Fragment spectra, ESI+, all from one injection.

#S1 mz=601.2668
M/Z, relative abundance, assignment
181.874, 73, 
195.111, 76, 
285.124, 130, C16H17N2O3+
299.139, 999, C17H19N2O3+
300.143, 244, 
303.134, 85, C16H19N2O4+
333.858, 78, 
396.372, 78, 
422.060, 79, 
461.663, 82, 
Interpretation: Likely formula C33H36N4O7 ([M+H]+, ion C33H37N4O7+). Class: Tetrapyrroles and derivatives. (p = 0.88). tR 4.2 min.

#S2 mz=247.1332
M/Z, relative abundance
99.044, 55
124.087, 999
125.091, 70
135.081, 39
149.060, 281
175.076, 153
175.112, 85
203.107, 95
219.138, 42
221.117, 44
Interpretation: Composition C15H19O3+; not identified further. Another ion of the same compound would help confirm this. tR 4.3 min.

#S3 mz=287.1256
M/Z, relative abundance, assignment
81.070, 182, C6H9+
90.977, 517, 
95.086, 286, C7H11+
109.101, 999, C8H13+
113.060, 736, C6H9O2+
121.102, 182, C9H13+
135.117, 233, C10H15+
251.200, 375, 
253.180, 538, 
287.126, 251, precursor
Interpretation: Tentative composition C15H20NaO4+. Another ion of the same compound would help confirm this. (p = 0.51). tR 4.3 min.

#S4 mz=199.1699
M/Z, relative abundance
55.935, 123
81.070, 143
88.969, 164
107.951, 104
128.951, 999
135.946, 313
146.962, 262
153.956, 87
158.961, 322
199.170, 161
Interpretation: Likely formula C12H22O2 ([M+H]+, ion C12H23O2+). Some main peaks are unassigned, so the spectrum may be mixed. tR 4.3 min.

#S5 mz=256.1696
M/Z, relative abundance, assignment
81.070, 87, C6H9+
95.086, 162, C7H11+
107.086, 85, C8H11+
121.102, 92, C9H13+
135.117, 67, C10H15+
167.086, 999, C13H11+ (loss of C4H11NO)
168.089, 191, 
221.154, 75, 
237.185, 198, 
238.189, 85, 
Interpretation: Composition C17H22NO+; not identified further. A better scan would help confirm this. (p = 0.92). tR 4.3 min.

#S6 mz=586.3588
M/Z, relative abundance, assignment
93.070, 77, C7H9+
141.019, 109, C6H5O4+
175.149, 106, C13H19+
208.167, 72, 
215.180, 78, C16H23+
221.153, 99, C14H21O2+
339.268, 129, 
357.279, 999, C24H37O2+
358.282, 342, 
412.100, 95, 
Interpretation: Tentatively chenodeoxycholoyl-24-O-(beta-glucuronate), CC(CCC(=O)OC1OC(C(=O)O)C(O)C(O)C1O)C1CCC2C3C(O)CC4CC(O)CCC4(C)C3CCC12C or a related isomer (C30H48O10, [M+NH4]+). Class: Steroids and steroid derivatives. (p = 0.51). tR 4.4 min.
Candidates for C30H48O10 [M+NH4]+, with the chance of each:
23% chenodeoxycholoyl-24-O-(beta-glucuronate), CC(CCC(=O)OC1OC(C(=O)O)C(O)C(O)C1O)C1CCC2C3C(O)CC4CC(O)CCC4(C)C3CCC12C
9% hyodeoxycholate 6-O-(beta-glucuronate), CC(CCC(=O)O)C1CCC2C3CC(OC4OC(C(=O)O)C(O)C(O)C4O)C4CC(O)CCC4(C)C3CCC12C
7% CC(CCC(=O)O)C1CCC2C3C(O)CC4CC(OC5OC(C(=O)O)C(O)C(O)C5O)CCC4(C)C3CCC12C
5% deoxycholic acid 3-glucuronide, CC(CCC(=O)O)C1CCC2C3CCC4CC(OC5OC(C(=O)O)C(O)C(O)C5O)CCC4(C)C3CC(O)C12C
4% deoxycholoyl-24-O-(beta-glucuronate), CC(CCC(=O)OC1OC(C(=O)O)C(O)C(O)C1O)C1CCC2C3CCC4CC(O)CCC4(C)C3CC(O)C12C
52% something else

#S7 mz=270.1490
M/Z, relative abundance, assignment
91.889, 99, 
93.070, 109, C7H9+
95.086, 96, C7H11+
107.086, 85, C8H11+
109.101, 124, C8H13+
135.003, 200, 
167.086, 999, C13H11+
168.089, 116, 
235.169, 133, 
254.248, 658, 
Interpretation: Likely formula C17H16O2 ([M+NH4]+, ion C17H20NO2+). (p = 0.87). tR 4.4 min.

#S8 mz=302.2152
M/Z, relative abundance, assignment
81.070, 394, C6H9+
83.086, 207, C6H11+
95.086, 473, C7H11+
109.101, 447, C8H13+
119.086, 222, C9H11+
123.117, 194, C9H15+
133.102, 275, C10H13+
165.164, 999, C12H21+
189.164, 638, C14H21+
207.175, 351, C14H23O+ (loss of C2H9NOS)
Interpretation: Tentative composition C16H32NO2S+. (p = 0.81). tR 4.4 min.

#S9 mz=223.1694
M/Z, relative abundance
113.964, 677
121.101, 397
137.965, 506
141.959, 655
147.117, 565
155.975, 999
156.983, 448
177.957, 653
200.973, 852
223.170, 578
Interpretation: Tentative composition C14H23O2+. Some main peaks are unassigned, so the spectrum may be mixed. tR 4.4 min.

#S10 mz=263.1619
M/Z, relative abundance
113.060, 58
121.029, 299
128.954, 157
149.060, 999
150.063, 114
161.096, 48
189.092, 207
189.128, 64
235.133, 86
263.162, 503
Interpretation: Composition C14H24NaO3+; not identified further. Another ion of the same compound would help confirm this. Some main peaks are unassigned, so the spectrum may be mixed. tR 4.5 min.

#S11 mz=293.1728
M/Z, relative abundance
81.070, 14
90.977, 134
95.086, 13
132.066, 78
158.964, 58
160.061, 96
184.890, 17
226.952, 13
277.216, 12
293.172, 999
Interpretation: Tentative composition C15H26NaO4+. Another ion of the same compound would help confirm this. tR 4.5 min.

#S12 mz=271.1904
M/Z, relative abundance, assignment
93.070, 355, C7H9+
95.086, 264, C7H11+
97.101, 240, C7H13+
119.086, 251, C9H11+
121.101, 315, C9H13+
133.102, 499, C10H13+
189.164, 569, C14H21+ (loss of CH6O4)
207.175, 285, C14H23O+ (loss of CH2O2 + H2O)
235.169, 532, C15H23O2+ (loss of 2 H2O)
271.191, 999, precursor
Interpretation: Likely formula C15H26O4 ([M+H]+, ion C15H27O4+). (p = 0.86). tR 4.5 min.

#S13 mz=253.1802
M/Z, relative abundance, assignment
69.070, 310, C5H9+
81.070, 436, C6H9+
83.086, 304, C6H11+
93.070, 439, C7H9+
95.086, 492, C7H11+
98.984, 999, 
109.101, 328, C8H13+
121.101, 331, C9H13+
133.102, 572, C10H13+
189.164, 405, C14H21+ (loss of CH2O2 + H2O)
Interpretation: Composition C15H25O3+; not identified further. (p = 1.00). tR 4.6 min.

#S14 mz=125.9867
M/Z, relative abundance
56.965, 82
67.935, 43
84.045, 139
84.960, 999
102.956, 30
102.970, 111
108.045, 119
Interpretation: Reads as calcium adduct ion (CaC3H4NO2+). (p = 0.65). tR 4.6 min.

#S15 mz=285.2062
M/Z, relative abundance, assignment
93.070, 185, C7H9+
121.101, 256, C9H13+
135.044, 645, C8H7O2+
136.048, 154, 
147.117, 193, C11H15+
201.055, 999, 
202.059, 432, 
203.180, 223, C15H23+ (loss of CH6O4)
249.185, 339, C16H25O2+ (loss of 2 H2O)
285.206, 463, precursor
Interpretation: Composition C16H29O4+; not identified further. Another ion of the same compound would help confirm this. (p = 0.97). tR 4.8 min.

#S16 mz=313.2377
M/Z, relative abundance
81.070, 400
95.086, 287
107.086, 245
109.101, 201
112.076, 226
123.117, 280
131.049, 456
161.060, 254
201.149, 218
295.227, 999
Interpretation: Losses from the precursor: H2O to 295.227. Low-mass fragments fit 123.117 C9H15+, 112.076 C6H10NO+, 109.101 C8H13+, 107.086 C8H11+, 95.086 C7H11+, 81.070 C6H9+. tR 4.9 min.

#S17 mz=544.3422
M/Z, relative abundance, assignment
60.081, 47, C3H10N+
86.097, 179, C5H12N+
87.100, 54, 
104.107, 377, C5H14NO+
105.111, 103, 
124.938, 70, 
167.980, 104, 
184.074, 999, C5H15NO4P+
484.253, 51, 
485.203, 150, 
Interpretation: Tentatively the lipid LPC 20:4 (C28H50NO7P, [M+H]+). A better scan would help confirm this. (p = 0.56). tR 5.0 min.

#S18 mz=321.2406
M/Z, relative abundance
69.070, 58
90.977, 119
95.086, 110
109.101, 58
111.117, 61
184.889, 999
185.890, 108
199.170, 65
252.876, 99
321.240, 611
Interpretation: Composition C18H34NaO3+; not identified further. Another ion of the same compound would help confirm this. Some main peaks are unassigned, so the spectrum may be mixed. tR 5.1 min.

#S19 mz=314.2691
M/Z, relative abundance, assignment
81.070, 389, C6H9+
86.097, 311, 
95.086, 344, C7H11+
109.101, 266, C8H13+
121.102, 273, C9H13+
135.117, 298, C10H15+
263.201, 358, 
279.233, 597, C18H31O2+ (loss of H2O + NH3)
296.230, 260, 
299.222, 999, 
Interpretation: Composition C18H36NO3+; not identified further. (p = 0.98). tR 5.1 min.

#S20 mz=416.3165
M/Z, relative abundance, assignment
64.978, 273, 
76.040, 999, C2H6NO2+
81.070, 158, C6H9+
85.065, 270, C5H9O+
90.977, 206, 
119.086, 128, C9H11+
135.117, 169, C10H15+
323.274, 323, C24H35+ (loss of C2H7NO3)
341.284, 141, C24H37O+ (loss of C2H5NO2)
416.317, 200, precursor
Interpretation: Likely Glycolithocholic acid, CC(CCC(=O)NCC(=O)O)C1CCC2C3CCC4CC(O)CCC4(C)C3CCC12C or a close isomer (C26H43NO4, [M+H-H2O]+). Class: Steroids and steroid derivatives. (p = 0.85). tR 5.1 min.
Candidates, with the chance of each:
40% Glycolithocholic acid, CC(CCC(=O)NCC(=O)O)C1CCC2C3CCC4CC(O)CCC4(C)C3CCC12C as [M+H-H2O]+
3% CC(CCC(=O)NCC(=O)O)C1CCC2C3CCC4CC=CCC4(C)C3CCC12C as [M+H]+ (in silico)
57% something else

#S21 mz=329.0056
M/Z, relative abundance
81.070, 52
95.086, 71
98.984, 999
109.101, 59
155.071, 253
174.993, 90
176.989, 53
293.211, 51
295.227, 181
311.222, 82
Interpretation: Low-mass fragments fit 109.101 C8H13+, 95.086 C7H11+, 81.070 C6H9+. tR 5.2 min.

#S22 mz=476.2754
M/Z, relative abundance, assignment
57.070, 112, C4H9+
95.086, 93, C7H11+
120.966, 108, 
195.004, 107, C3H9NaO6P+
313.274, 371, C19H37O3+
415.222, 146, C19H37NaO6P+ (loss of C2H7NO)
433.233, 999, C19H39NaO7P+ (loss of C2H5N)
434.236, 157, 
435.241, 92, 
476.275, 151, precursor
Interpretation: Tentatively the lipid LPE 16:0 (C21H44NO7P, [M+Na]+). (p = 0.58). tR 5.2 min.

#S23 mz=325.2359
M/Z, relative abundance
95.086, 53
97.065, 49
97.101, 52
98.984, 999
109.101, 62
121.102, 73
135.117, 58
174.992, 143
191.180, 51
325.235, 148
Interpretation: Low-mass fragments fit 135.117 C10H15+, 121.102 C9H13+, 109.101 C8H13+, 97.101 C7H13+, 95.086 C7H11+. tR 5.2 min.

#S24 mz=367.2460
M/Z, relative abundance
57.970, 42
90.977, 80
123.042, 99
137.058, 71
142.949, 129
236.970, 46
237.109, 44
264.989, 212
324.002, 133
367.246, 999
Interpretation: Tentative composition C19H36NaO5+. Another ion of the same compound would help confirm this. tR 5.3 min.

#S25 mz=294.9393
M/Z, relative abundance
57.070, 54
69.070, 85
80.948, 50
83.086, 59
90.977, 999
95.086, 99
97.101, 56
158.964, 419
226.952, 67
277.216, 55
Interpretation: Reads as salt cluster ion (C4O4F6Na3+). (p = 0.96). tR 5.3 min.

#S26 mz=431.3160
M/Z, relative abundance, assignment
90.977, 999, 
95.086, 168, C7H11+
97.065, 599, C6H9O+
158.964, 749, 
177.128, 313, C12H17O+
226.952, 618, 
395.294, 582, C27H39O2+ (loss of 2 H2O)
396.299, 146, 
413.306, 161, C27H41O3+ (loss of H2O)
431.316, 228, precursor
Interpretation: Composition C27H43O4+; not identified further. (p = 1.00). tR 5.3 min.

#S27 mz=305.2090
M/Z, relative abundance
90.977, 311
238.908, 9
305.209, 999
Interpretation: Composition C17H30NaO3+; not identified further. Another ion of the same compound would help confirm this. tR 5.4 min.

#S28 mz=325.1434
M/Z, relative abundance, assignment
90.977, 103, 
98.984, 401, 
167.086, 101, C13H11+
179.086, 999, C14H11+
180.089, 154, 
184.889, 98, 
205.065, 251, C15H9O+
207.117, 263, C16H15+
223.076, 224, C15H11O2+
233.060, 133, 
Interpretation: Likely formula C20H20O4 ([M+H]+, ion C20H21O4+). (p = 0.82). tR 5.4 min.

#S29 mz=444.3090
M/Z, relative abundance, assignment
55.055, 246, C4H7+
57.070, 453, C4H9+
83.086, 310, C6H11+
90.977, 491, 
91.889, 246, 
101.096, 280, C6H13O+
199.074, 999, C6H16O5P+
271.206, 373, 
299.162, 799, C12H28O6P+
399.251, 326, C18H40O7P+ (loss of C2H7N)
Interpretation: Likely formula C20H43O7P ([M+NH4]+, ion C20H47NO7P+). (p = 0.84). tR 5.5 min.

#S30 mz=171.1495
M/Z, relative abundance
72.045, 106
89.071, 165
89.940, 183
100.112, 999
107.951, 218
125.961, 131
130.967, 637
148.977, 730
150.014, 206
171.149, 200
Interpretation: Likely formula C9H18N2O ([M+H]+, ion C9H19N2O+). Some main peaks are unassigned, so the spectrum may be mixed. tR 5.6 min.

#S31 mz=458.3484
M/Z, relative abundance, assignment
57.070, 109, C4H9+
71.086, 161, C5H11+
89.060, 327, 
90.977, 224, 
91.888, 103, 
121.065, 380, C8H9O+
133.086, 221, 
165.091, 999, C10H13O2+
315.181, 212, C16H27O6+
387.326, 116, 
Interpretation: Tentatively CCCCCCCCCc1ccc(OCCOCCOCCOCCOCCO)cc1 or a related isomer (C25H44O6, [M+NH4]+). (p = 0.51). tR 5.8 min.
Candidates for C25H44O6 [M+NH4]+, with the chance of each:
27% CCCCCCC(C)(C)c1ccc(OCCOCCOCCOCCOCCO)cc1
25% CCCCCCCCCc1ccc(OCCOCCOCCOCCOCCO)cc1
48% something else

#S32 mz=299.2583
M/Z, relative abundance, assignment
69.070, 240, C5H9+
81.070, 310, C6H9+
83.086, 299, C6H11+
89.060, 114, 
95.086, 396, C7H11+
97.101, 265, C7H13+
109.101, 305, C8H13+
123.117, 126, C9H15+
184.889, 999, 
185.889, 130, 
Interpretation: Composition C18H35O3+; not identified further. (p = 1.00). tR 5.9 min.

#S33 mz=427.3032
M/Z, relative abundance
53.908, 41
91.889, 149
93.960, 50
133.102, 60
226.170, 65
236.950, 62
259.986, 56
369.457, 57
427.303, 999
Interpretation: Composition C22H44NaO6+; not identified further. Another ion of the same compound would help confirm this. tR 6.2 min.

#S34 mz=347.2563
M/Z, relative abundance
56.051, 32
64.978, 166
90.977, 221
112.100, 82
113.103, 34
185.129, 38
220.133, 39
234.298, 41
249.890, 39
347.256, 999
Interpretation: Tentative composition C20H36NaO3+. Another ion of the same compound would help confirm this. tR 6.2 min.

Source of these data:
Sample origin: Homo sapiens
Instrument: Q Exactive
Study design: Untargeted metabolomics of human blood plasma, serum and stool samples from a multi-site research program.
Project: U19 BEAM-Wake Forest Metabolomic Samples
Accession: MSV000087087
